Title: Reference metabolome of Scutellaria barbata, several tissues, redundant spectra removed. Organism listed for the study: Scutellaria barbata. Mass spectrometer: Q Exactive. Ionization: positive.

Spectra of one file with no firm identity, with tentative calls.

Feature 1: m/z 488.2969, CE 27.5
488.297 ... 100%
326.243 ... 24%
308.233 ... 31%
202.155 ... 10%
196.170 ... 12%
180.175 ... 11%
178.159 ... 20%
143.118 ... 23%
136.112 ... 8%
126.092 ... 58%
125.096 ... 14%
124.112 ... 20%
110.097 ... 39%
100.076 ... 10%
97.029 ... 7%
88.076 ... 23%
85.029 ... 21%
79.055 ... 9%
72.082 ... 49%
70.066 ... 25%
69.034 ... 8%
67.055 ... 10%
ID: Losses from the precursor: C6H10O5 to 326.243, C6H12O6 to 308.233. By mass alone: 143.118 C7H15N2O+, 136.112 C9H14N+, 126.092 C7H12NO+, 125.096 C8H13O+, 124.112 C8H14N+, 110.097 C7H12N+, 100.076 C5H10NO+, 97.029 C5H5O2+, 88.076 C4H10NO+, 85.029 C4H5O2+, 79.055 C6H7+. Formula: undetermined. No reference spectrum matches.

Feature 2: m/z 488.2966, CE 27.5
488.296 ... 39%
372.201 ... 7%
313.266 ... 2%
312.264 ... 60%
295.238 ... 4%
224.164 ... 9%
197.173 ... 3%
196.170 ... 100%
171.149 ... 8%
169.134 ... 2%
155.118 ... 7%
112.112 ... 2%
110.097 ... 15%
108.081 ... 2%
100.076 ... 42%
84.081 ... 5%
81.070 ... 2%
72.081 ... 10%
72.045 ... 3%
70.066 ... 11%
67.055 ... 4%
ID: Losses from the precursor: C6H8O6 to 312.264. By mass alone: 171.149 C9H19N2O+, 155.118 C8H15N2O+, 110.097 C7H12N+, 100.076 C5H10NO+. Ranked ion formulas (unconfirmed): C23H42N3O8+ 0.13. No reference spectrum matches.

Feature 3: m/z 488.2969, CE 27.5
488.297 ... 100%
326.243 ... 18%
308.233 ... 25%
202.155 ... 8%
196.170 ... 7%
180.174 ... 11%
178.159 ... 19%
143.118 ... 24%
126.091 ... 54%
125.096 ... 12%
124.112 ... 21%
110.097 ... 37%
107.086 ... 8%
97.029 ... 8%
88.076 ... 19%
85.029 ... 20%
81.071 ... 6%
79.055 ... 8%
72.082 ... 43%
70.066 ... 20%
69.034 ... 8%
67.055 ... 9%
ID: Losses from the precursor: C6H10O5 to 326.243, C6H12O6 to 308.233. By mass alone: 143.118 C7H15N2O+, 126.091 C7H12NO+, 125.096 C8H13O+, 124.112 C8H14N+, 110.097 C7H12N+, 107.086 C8H11+, 97.029 C5H5O2+, 88.076 C4H10NO+, 85.029 C4H5O2+, 81.071 C6H9+, 79.055 C6H7+. Formula: undetermined. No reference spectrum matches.

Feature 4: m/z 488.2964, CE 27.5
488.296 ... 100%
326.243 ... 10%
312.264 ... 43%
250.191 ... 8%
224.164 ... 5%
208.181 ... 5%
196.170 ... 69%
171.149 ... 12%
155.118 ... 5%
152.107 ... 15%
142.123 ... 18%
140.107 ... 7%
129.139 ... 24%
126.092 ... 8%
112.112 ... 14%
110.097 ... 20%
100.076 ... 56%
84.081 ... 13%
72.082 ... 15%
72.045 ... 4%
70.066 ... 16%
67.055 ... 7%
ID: Losses from the precursor: C6H10O5 to 326.243, C6H8O6 to 312.264. By mass alone: 155.118 C8H15N2O+, 152.107 C9H14NO+, 142.123 C8H16NO+, 140.107 C8H14NO+, 129.139 C7H17N2+, 126.092 C7H12NO+, 112.112 C7H14N+, 110.097 C7H12N+, 100.076 C5H10NO+, 84.081 C5H10N+, 72.045 C3H6NO+. Ranked ion formulas (unconfirmed): C23H42N3O8+ 0.09. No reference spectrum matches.

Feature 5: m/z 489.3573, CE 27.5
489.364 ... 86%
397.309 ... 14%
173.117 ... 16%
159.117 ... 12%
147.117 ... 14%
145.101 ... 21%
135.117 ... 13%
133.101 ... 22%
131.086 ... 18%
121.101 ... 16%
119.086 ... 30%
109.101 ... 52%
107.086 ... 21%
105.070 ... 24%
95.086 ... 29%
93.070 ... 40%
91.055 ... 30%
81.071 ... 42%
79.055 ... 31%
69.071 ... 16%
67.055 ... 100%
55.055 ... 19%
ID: By mass alone: 173.117 C9H17O3+, 159.117 C12H15+, 147.117 C11H15+, 145.101 C11H13+, 135.117 C10H15+, 133.101 C10H13+, 131.086 C10H11+, 121.101 C9H13+, 119.086 C9H11+, 109.101 C8H13+, 107.086 C8H11+, 105.070 C8H9+, 95.086 C7H11+, 93.070 C7H9+, 91.055 C7H7+, 81.071 C6H9+, 79.055 C6H7+. Formula: undetermined. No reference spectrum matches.

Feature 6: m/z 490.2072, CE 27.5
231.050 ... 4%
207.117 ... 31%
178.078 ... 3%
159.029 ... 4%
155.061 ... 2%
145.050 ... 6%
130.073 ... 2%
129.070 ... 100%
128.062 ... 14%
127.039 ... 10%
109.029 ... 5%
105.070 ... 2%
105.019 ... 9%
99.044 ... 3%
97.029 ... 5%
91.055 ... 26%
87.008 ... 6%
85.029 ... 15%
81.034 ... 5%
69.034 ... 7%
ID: Ranked ion formulas (unconfirmed): C25H32NO9+ 0.86. Under C25H32NO9+: main product ions: 207.117 C16H15+, 145.050 C6H9O4+, 129.070 C10H9+, 127.039 C6H7O3+, 109.029 C6H5O2+, 105.019 C3H5O4+, 97.029 C5H5O2+, 91.055 C7H7+, 87.008 C3H3O3+, 85.029 C4H5O2+, 81.034 C5H5O+, 69.034 C4H5O+. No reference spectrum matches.

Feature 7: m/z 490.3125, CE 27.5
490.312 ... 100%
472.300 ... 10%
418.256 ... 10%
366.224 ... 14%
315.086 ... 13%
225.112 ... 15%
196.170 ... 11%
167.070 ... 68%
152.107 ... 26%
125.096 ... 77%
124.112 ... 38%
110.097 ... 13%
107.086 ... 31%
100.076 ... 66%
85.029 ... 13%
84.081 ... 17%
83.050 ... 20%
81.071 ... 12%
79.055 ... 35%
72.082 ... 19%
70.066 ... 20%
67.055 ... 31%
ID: Ranked ion formulas (unconfirmed): C23H44N3O8+ 0.64. The first would be C23H43N3O8 as [M+H]+. Under C23H44N3O8+: fragment formulas: 418.256 C19H36N3O7+, 366.224 C15H32N3O7+, 225.112 C12H17O4+, 196.170 C12H22NO+, 167.070 C9H11O3+, 152.107 C9H14NO+, 125.096 C8H13O+, 124.112 C8H14N+, 110.097 C7H12N+, 107.086 C8H11+, 100.076 C5H10NO+, 85.029 C4H5O2+, 84.081 C5H10N+, 83.050 C5H7O+, 81.071 C6H9+, 79.055 C6H7+, 72.082 C4H10N+, 70.066 C4H8N+, 67.055 C5H7+. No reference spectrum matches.

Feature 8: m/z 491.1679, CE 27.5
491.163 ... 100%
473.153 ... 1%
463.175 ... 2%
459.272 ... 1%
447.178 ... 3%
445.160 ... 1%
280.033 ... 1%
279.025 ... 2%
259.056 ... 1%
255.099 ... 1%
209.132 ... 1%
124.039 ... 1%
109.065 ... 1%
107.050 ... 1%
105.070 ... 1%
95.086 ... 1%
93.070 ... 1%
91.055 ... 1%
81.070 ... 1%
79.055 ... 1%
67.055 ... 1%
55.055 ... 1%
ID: Losses from the precursor: CO2 to 447.178. By mass alone: 124.039 C6H6NO2+, 109.065 C7H9O+, 107.050 C7H7O+, 105.070 C8H9+, 95.086 C7H11+, 93.070 C7H9+, 91.055 C7H7+, 81.070 C6H9+, 79.055 C6H7+, 67.055 C5H7+. Formula: undetermined. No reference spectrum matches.
